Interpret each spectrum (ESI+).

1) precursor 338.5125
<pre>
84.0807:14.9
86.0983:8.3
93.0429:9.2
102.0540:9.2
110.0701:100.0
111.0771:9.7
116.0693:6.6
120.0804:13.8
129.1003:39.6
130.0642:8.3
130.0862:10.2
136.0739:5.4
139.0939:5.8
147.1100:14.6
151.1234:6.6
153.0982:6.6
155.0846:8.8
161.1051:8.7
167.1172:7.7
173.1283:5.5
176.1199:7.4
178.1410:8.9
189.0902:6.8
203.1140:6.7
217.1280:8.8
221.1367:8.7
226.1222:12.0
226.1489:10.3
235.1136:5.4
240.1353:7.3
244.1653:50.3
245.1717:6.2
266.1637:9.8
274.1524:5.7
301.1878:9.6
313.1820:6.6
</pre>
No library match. No formula scored well. Small ions: 130.0642 C9H8N+, 120.0804 C8H10N+, 116.0693 C5H10NO2+, 102.0540 C4H8NO2+, 84.0807 C5H10N+. Observed at 2.7 min.

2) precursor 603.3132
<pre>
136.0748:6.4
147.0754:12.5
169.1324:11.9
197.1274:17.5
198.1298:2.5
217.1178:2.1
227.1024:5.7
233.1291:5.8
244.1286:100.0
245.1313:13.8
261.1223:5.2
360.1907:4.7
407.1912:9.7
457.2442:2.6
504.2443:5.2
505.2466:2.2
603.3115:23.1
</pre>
[M+H]+ of C29H42N6O8; probably CC(C)C(N)C(=O)N1CCCC1C(=O)NC(Cc1ccc(O)cc1)C(=O)N1CCCC1C(=O)NC(CCC(N)=O)C(=O)O or a near isomer. Class: Polypeptides. Observed at 2.7 min.
Peak assignments: 136.0748 C8H10NO+ | 147.0754 C5H11N2O3+ | 169.1324 C9H17N2O+ | 197.1274 C10H17N2O2+ | 233.1291 C13H17N2O2+ | 244.1286 C10H18N3O4+ | 261.1223 C14H17N2O3+ | 360.1907 C19H26N3O4+ | 504.2443 C24H34N5O7+ (loss of C5H9NO) | 603.3115 C29H43N6O8+ (precursor)
Structure candidates for C29H42N6O8 [M+H]+, most likely first: CC(C)C(N)C(=O)N1CCCC1C(=O)NC(Cc1ccc(O)cc1)C(=O)N1CCCC1C(=O)NC(CCC(N)=O)C(=O)O: 0.80 | none of these: 0.20

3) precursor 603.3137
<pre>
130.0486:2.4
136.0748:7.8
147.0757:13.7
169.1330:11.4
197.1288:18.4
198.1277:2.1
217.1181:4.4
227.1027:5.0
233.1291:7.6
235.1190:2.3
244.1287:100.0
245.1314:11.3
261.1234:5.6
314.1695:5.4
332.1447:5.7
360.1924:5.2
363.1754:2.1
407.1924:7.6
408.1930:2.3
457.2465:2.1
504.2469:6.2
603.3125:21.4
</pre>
[M+H]+ of C29H42N6O8; probably CC(C)C(N)C(=O)N1CCCC1C(=O)NC(Cc1ccc(O)cc1)C(=O)N1CCCC1C(=O)NC(CCC(N)=O)C(=O)O or a near isomer. Class: Polypeptides. Observed at 2.8 min.
Peak assignments: 136.0748 C8H10NO+ | 147.0757 C5H11N2O3+ | 169.1330 C9H17N2O+ | 197.1288 C10H17N2O2+ | 233.1291 C13H17N2O2+ | 244.1287 C10H18N3O4+ | 261.1234 C14H17N2O3+ | 314.1695 C14H24N3O5+ | 603.3125 C29H43N6O8+ (precursor)
Structure candidates for C29H42N6O8 [M+H]+, most likely first: CC(C)C(N)C(=O)N1CCCC1C(=O)NC(Cc1ccc(O)cc1)C(=O)N1CCCC1C(=O)NC(CCC(N)=O)C(=O)O: 0.80 | none of these: 0.20

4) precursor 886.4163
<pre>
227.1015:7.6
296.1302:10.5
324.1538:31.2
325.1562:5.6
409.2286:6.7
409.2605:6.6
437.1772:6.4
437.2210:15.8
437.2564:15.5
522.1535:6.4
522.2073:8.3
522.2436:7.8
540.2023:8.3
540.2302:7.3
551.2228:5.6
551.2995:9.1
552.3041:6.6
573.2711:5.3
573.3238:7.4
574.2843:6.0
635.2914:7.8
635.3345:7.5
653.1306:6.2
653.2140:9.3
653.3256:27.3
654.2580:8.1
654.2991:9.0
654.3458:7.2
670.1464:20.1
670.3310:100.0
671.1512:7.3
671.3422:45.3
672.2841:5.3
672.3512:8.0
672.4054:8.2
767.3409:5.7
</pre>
C37H60N9O16+; most likely C37H59N9O16 as [M+H]+. No structure assigned. This scan alone may not settle the call. Observed at 3.1 min.

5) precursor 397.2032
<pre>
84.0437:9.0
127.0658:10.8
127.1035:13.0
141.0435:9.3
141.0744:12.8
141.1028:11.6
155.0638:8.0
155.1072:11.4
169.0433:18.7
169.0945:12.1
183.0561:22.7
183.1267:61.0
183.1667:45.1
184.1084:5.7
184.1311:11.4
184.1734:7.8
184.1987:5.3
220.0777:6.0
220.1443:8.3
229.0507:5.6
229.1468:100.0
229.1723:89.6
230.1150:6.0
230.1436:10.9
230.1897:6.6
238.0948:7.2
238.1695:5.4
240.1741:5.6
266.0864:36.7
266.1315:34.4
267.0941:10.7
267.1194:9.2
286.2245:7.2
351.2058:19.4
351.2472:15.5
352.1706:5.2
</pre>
Best ion formula, uncertain: C22H26FN4O2+. Observed at 3.1 min.
Peak assignments: 84.0437 C4H6NO+ | 127.0658 C6H8FN2+ | 141.0435 C9H5N2+ | 141.1028 C7H13N2O+ | 155.1072 C9H15O2+ | 169.0433 C12H6F+ | 183.0561 C8H8FN2O2+ | 183.1267 C10H16FN2+ | 184.1084 C8H14N3O2+ | 220.0777 C12H11FNO2+ (loss of C10H15N3) | 229.0507 C11H6FN4O+ (loss of C11H20O) | 230.1897 C16H24N+ (loss of C6H2FN3O2) | 238.0948 C14H12N3O+ (loss of C8H14FNO) | 238.1695 C13H21FN3+ (loss of C9H5NO2) | 266.1315 C18H17FN+ (loss of C4H9N3O2)

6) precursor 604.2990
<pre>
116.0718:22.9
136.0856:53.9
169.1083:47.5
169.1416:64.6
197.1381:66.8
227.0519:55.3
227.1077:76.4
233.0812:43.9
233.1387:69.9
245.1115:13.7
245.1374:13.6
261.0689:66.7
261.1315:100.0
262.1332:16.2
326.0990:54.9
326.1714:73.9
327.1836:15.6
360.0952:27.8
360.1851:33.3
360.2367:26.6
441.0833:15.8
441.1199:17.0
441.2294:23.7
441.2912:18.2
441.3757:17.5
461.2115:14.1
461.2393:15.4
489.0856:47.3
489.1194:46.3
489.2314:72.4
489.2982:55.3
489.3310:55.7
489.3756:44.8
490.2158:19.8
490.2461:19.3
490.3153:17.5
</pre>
[M+H]+ of C29H41N5O9; a weak lead is beta-casochemotide-1, CC(C)C(NC(=O)C1CCCN1C(=O)C(N)Cc1ccc(O)cc1)C(=O)NC(CCC(=O)O)C(=O)N1CCCC1C(=O)O or something close to it. Class: Polypeptides. This scan alone may not settle the call. Observed at 3.2 min.
Peak assignments: 136.0856 C7H10N3+ | 169.1083 C7H13N4O+ | 197.1381 C9H17N4O+ | 245.1115 C10H17N2O5+ | 360.0952 C15H14N5O6+ | 360.1851 C14H26N5O6+ | 461.2115 C25H33O8+ (loss of C4H9N5O) | 489.2314 C24H33N4O7+ (loss of C5H9NO2) | 490.2158 C24H32N3O8+ (loss of C5H10N2O)
Structure candidates for C29H41N5O9 [M+H]+, most likely first: beta-casochemotide-1, CC(C)C(NC(=O)C1CCCN1C(=O)C(N)Cc1ccc(O)cc1)C(=O)NC(CCC(=O)O)C(=O)N1CCCC1C(=O)O: 0.67 | none of these: 0.33

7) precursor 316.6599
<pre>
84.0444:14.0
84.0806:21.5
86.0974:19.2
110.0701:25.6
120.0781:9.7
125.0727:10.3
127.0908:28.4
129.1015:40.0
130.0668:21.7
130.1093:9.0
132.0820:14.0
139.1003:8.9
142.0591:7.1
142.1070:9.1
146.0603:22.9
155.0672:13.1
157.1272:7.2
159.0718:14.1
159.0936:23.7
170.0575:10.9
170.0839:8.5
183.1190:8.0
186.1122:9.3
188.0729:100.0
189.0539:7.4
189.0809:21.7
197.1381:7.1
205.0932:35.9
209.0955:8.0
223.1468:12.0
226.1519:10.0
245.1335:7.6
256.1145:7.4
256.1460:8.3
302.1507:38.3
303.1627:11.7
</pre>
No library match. No formula scored well. Small ions: 86.0974 C5H12N+, 84.0806 C5H10N+, 84.0444 C4H6NO+. Observed at 3.3 min.

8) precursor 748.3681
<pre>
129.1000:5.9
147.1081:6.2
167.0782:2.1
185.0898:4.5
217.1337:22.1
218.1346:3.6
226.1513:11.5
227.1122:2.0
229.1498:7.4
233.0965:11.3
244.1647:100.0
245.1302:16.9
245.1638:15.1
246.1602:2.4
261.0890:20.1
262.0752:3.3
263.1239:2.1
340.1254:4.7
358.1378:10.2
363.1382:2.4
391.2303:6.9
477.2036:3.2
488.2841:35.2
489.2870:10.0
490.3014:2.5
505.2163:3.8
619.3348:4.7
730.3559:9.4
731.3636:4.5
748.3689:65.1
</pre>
[M+H]+ of C35H53N7O9S; probably CSCCC(NC(=O)C(N)CCC(=O)O)C(=O)N1CCCC1C(=O)NC(Cc1ccccc1)C(=O)N1CCCC1C(=O)NC(CCCCN)C(=O)O or a near isomer. Class: Polypeptides. Observed at 3.4 min.
Peak assignments: 217.1337 C13H17N2O+ | 226.1513 C6H20N5O4+ | 244.1647 C11H22N3O3+ | 245.1638 C15H21N2O+ | 730.3559 C35H52N7O8S+ (loss of H2O) | 748.3689 C35H54N7O9S+ (precursor)
Structure candidates for C35H53N7O9S [M+H]+, most likely first: CSCCC(NC(=O)C(N)CCC(=O)O)C(=O)N1CCCC1C(=O)NC(Cc1ccccc1)C(=O)N1CCCC1C(=O)NC(CCCCN)C(=O)O: 0.74 | none of these: 0.26

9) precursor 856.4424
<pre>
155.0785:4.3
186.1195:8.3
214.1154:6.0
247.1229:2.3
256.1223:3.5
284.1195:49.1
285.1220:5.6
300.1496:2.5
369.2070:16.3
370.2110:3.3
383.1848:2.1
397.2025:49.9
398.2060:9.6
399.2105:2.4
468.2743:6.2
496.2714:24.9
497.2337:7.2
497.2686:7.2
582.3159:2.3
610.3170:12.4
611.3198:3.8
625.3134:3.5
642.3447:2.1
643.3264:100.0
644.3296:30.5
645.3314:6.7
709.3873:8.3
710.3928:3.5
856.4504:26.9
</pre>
C37H62N9O14+; most likely C37H61N9O14 as [M+H]+. No structure assigned. Class: Carboxylic acids and derivatives. Observed at 3.5 min.
Structure candidates for C37H61N9O14 [M+H]+, most likely first: CCC(C)C(NC(=O)C(CCC(=O)O)NC(=O)CNC(=O)C1CCCN1C(=O)C(NC(=O)C(N)CC(N)=O)C(C)C)C(=O)NC(C(=O)NC(CCC(=O)O)C(=O)O)C(C)C (in silico): 0.07 | CC(C)CC(NC(=O)C(CCC(=O)O)NC(=O)CNC(=O)C1CCCN1C(=O)C(NC(=O)C(N)CC(N)=O)C(C)C)C(=O)NC(C(=O)NC(CCC(=O)O)C(=O)O)C(C)C (in silico): 0.04 | none of these: 0.89

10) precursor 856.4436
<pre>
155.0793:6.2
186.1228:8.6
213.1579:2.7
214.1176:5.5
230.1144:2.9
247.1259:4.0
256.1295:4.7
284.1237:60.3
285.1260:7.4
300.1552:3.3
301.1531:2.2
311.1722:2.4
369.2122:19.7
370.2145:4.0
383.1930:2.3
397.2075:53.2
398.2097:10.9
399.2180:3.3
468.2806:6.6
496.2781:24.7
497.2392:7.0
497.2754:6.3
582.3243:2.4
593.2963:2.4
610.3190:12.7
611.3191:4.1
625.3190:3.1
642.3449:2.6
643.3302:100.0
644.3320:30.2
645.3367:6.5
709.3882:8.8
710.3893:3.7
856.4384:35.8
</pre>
C37H62N9O14+; most likely C37H61N9O14 as [M+H]+. No structure assigned. Class: Carboxylic acids and derivatives. Observed at 3.5 min.
Peak assignments: 186.1228 C8H16N3O2+ | 214.1176 C9H16N3O3+ | 856.4384 C37H62N9O14+ (precursor)
Structure candidates for C37H61N9O14 [M+H]+, most likely first: CCC(C)C(NC(=O)C(CCC(=O)O)NC(=O)CNC(=O)C1CCCN1C(=O)C(NC(=O)C(N)CC(N)=O)C(C)C)C(=O)NC(C(=O)NC(CCC(=O)O)C(=O)O)C(C)C (in silico): 0.07 | CC(C)CC(NC(=O)C(CCC(=O)O)NC(=O)CNC(=O)C1CCCN1C(=O)C(NC(=O)C(N)CC(N)=O)C(C)C)C(=O)NC(C(=O)NC(CCC(=O)O)C(=O)O)C(C)C (in silico): 0.04 | none of these: 0.89

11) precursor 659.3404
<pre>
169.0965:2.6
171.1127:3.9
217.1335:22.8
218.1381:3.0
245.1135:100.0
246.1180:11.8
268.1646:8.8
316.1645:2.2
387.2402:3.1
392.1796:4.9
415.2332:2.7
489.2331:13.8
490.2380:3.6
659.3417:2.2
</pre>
[M+H]+ of C32H46N6O9; probably CC(NC(=O)C(N)C(C)C)C(=O)N1CCCC1C(=O)NC(Cc1ccccc1)C(=O)N1CCCC1C(=O)NC(CCC(=O)O)C(=O)O or a near isomer. Class: Carboxylic acids and derivatives. Observed at 3.6 min.
Peak assignments: 217.1335 C13H17N2O+ | 268.1646 C13H22N3O3+ | 392.1796 C19H26N3O6+ | 659.3417 C32H47N6O9+ (precursor)
Structure candidates for C32H46N6O9 [M+H]+, most likely first: CC(NC(=O)C(N)C(C)C)C(=O)N1CCCC1C(=O)NC(Cc1ccccc1)C(=O)N1CCCC1C(=O)NC(CCC(=O)O)C(=O)O: 0.80 | none of these: 0.20

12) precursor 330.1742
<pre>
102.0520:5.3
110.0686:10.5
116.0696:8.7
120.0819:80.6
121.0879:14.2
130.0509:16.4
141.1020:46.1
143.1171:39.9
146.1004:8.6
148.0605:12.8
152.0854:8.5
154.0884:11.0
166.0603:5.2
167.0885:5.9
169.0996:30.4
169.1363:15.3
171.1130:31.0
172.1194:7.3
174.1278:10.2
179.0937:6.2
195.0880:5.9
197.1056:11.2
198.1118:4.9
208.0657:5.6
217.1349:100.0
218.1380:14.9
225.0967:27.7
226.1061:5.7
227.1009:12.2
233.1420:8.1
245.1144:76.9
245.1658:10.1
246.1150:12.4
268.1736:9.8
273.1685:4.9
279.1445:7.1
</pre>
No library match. No formula scored well. Small ions: 174.1278 C12H16N+, 116.0696 C5H10NO2+. Observed at 3.6 min.

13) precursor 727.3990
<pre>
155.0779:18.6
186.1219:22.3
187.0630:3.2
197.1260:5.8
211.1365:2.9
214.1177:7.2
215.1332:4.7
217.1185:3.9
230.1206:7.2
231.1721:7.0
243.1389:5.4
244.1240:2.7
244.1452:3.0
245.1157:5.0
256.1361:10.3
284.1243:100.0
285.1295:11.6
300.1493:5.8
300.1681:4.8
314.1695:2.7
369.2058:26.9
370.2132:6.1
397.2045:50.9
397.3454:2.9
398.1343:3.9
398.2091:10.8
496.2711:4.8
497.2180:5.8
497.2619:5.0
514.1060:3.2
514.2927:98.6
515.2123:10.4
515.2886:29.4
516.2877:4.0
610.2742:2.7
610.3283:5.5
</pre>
Best ion formula, uncertain: C32H55N8O11+. Observed at 3.6 min.
Peak assignments: 186.1219 C8H16N3O2+ | 214.1177 C9H16N3O3+ | 231.1721 C16H23O+ | 245.1157 C15H17O3+ | 300.1681 C17H22N3O2+

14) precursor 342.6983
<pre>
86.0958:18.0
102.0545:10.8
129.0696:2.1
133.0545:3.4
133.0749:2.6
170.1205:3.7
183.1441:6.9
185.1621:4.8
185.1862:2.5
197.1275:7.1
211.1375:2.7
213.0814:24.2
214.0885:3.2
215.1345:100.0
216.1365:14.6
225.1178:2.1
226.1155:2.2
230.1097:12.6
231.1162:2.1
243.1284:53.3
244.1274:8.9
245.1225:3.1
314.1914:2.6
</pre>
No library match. No formula scored well. Small ions: 102.0545 C4H8NO2+, 86.0958 C5H12N+. Observed at 3.7 min.

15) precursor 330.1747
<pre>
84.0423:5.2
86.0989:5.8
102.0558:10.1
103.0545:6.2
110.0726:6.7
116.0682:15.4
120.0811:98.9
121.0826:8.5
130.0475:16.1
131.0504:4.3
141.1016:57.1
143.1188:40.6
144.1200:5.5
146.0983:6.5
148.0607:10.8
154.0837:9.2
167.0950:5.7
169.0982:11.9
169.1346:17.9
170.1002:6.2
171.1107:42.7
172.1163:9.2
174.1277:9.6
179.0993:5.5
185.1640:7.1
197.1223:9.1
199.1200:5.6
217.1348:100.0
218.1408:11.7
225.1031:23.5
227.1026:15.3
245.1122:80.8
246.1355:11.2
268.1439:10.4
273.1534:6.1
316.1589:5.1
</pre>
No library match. No formula scored well. Small ions: 174.1277 C12H16N+, 120.0811 C8H10N+, 103.0545 C8H7+, 102.0558 C4H8NO2+. Observed at 3.7 min.

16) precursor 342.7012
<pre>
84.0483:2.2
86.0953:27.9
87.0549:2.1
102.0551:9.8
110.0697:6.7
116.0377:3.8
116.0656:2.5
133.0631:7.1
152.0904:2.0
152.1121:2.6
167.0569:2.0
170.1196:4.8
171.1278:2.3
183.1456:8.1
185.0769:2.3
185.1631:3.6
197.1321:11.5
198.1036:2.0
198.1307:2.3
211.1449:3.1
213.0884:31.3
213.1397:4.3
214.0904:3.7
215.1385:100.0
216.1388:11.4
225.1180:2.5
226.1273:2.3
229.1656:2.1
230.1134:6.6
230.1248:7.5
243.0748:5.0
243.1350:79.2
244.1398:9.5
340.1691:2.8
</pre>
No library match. No formula scored well. Small ions: 102.0551 C4H8NO2+, 86.0953 C5H12N+. Observed at 3.7 min.

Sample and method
Organism or sample type: Staphylococcus aureus
Acquired on: impact
Strain: LAC
Time: 1.5 h
Medium: CA-MHB
Method: positive polarity, MS2
Data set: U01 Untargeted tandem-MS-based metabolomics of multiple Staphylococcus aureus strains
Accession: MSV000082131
